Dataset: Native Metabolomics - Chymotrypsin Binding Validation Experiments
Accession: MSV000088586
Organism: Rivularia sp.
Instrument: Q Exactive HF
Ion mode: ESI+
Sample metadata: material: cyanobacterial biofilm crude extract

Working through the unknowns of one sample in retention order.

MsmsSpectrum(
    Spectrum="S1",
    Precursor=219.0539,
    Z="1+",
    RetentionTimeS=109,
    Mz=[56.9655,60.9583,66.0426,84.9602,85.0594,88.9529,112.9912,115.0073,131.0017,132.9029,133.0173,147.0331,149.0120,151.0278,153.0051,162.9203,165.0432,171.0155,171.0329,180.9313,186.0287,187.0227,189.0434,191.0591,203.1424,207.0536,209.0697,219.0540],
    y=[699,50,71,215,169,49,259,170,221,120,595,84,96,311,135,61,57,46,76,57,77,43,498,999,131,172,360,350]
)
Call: Likely calcium adduct ion: CaC7H15O5+.

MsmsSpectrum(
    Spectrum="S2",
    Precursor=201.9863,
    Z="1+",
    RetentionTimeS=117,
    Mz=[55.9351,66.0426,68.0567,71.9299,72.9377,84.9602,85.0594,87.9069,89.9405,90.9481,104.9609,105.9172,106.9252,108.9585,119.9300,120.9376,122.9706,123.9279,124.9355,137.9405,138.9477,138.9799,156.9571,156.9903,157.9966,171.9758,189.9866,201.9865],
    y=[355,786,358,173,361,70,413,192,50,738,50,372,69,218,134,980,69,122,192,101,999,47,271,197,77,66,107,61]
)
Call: Likely inorganic or metal-containing ion.

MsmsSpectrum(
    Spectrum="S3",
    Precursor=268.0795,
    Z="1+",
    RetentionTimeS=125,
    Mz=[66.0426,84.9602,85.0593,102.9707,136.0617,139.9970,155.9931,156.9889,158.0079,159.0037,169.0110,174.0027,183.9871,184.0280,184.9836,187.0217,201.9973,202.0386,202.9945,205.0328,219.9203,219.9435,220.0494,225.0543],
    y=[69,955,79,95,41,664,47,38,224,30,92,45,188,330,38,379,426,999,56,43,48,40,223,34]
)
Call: Likely calcium adduct ion: CaC10H18N3OS+.

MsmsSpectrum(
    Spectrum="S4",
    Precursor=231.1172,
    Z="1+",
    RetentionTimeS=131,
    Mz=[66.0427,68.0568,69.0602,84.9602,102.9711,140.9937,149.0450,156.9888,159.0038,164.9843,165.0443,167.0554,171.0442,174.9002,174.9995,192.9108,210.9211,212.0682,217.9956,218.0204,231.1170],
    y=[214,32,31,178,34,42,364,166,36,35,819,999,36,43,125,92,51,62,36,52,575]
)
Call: Likely metal adduct ion.

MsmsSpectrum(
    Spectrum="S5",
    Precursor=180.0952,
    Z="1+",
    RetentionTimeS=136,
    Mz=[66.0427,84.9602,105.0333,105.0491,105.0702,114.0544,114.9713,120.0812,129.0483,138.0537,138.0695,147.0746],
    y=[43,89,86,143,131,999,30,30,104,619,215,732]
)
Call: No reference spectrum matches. Formula: undetermined. Small ions: 105.0702 C8H9+.

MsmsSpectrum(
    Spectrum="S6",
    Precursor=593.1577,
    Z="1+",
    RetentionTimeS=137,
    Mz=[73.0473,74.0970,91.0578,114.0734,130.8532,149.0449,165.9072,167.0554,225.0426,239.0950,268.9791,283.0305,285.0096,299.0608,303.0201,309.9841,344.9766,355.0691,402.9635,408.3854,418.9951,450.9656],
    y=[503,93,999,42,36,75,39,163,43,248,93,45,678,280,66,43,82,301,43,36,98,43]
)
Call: Likely siloxane background ion.

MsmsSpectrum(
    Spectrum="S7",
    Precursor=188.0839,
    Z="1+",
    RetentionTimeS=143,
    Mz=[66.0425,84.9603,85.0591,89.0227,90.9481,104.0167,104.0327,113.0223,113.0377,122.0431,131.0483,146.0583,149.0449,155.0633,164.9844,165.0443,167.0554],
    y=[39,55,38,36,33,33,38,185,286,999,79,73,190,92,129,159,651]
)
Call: Likely metal adduct ion.

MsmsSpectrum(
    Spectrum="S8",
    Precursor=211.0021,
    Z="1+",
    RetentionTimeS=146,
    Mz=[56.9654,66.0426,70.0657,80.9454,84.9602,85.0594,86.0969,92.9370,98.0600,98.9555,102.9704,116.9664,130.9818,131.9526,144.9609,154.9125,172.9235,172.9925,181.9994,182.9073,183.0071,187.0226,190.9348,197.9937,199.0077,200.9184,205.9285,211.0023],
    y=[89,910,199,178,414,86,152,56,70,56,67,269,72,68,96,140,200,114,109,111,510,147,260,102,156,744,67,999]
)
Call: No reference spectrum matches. Formula: undetermined. Neutral losses: CO to 183.0071.

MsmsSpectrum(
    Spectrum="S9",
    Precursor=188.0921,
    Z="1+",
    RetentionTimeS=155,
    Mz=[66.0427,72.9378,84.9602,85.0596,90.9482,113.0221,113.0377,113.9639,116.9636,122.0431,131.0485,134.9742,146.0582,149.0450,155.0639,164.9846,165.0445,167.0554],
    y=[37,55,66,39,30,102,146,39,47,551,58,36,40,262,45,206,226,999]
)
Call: Likely siloxane background ion.

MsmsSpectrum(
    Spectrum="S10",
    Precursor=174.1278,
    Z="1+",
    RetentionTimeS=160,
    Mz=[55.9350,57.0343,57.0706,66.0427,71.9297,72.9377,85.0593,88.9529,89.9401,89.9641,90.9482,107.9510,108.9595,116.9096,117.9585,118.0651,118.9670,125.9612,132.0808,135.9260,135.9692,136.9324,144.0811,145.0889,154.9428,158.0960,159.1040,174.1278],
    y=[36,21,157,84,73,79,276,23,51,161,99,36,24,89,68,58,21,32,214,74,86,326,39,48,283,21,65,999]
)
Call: Tentative composition C12H16N+.

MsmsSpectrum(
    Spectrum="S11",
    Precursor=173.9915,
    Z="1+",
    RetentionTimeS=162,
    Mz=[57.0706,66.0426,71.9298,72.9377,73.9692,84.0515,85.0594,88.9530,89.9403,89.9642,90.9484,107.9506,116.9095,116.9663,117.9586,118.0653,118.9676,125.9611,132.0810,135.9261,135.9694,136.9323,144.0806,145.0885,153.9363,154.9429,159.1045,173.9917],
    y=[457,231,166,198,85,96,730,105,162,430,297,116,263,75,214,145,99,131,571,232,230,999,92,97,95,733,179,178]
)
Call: Likely inorganic or metal-containing ion.

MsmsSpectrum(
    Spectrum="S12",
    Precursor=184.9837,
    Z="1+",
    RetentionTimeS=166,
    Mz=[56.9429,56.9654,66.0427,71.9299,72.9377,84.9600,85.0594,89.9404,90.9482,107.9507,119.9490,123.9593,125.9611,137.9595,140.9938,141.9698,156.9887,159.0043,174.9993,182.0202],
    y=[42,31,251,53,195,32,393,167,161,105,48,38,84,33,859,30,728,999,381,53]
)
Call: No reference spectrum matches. Formula: undetermined. Neutral losses: CO to 156.9887, CO2 to 140.9938.

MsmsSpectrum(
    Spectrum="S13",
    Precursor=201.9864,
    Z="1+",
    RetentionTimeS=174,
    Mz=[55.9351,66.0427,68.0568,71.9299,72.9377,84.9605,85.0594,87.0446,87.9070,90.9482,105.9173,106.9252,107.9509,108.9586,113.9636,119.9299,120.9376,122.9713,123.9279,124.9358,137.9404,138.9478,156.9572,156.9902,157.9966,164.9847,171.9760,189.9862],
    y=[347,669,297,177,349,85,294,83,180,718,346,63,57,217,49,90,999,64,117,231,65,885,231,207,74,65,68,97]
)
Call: Likely inorganic or metal-containing ion.

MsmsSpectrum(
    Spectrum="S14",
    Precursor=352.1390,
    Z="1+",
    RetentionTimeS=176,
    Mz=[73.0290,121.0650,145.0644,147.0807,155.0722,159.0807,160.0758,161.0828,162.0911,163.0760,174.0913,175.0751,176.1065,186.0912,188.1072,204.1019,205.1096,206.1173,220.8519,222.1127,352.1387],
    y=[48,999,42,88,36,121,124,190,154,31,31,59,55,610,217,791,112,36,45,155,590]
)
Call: Tentative composition C17H22NO7+.
Peak formulas, by exact mass: 352.1387 C17H22NO7+ precursor; 222.1127 C12H16NO3+; 205.1096 C12H15NO2+•; 204.1019 C12H14NO2+; 188.1072 C12H14NO+; 186.0912 C12H12NO+; 176.1065 C11H14NO+; 175.0751 C11H11O2+; 162.0911 C10H12NO+; 160.0758 C10H10NO+; 159.0807 C11H11O+; 147.0807 C10H11O+; 145.0644 C10H9O+; 121.0650 C8H9O+; 73.0290 C3H5O2+

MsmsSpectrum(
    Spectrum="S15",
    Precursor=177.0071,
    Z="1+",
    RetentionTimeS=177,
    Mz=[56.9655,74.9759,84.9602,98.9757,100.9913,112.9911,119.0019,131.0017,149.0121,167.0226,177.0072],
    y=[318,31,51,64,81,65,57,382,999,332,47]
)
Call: Likely calcium adduct ion: CaC4H9O5+.
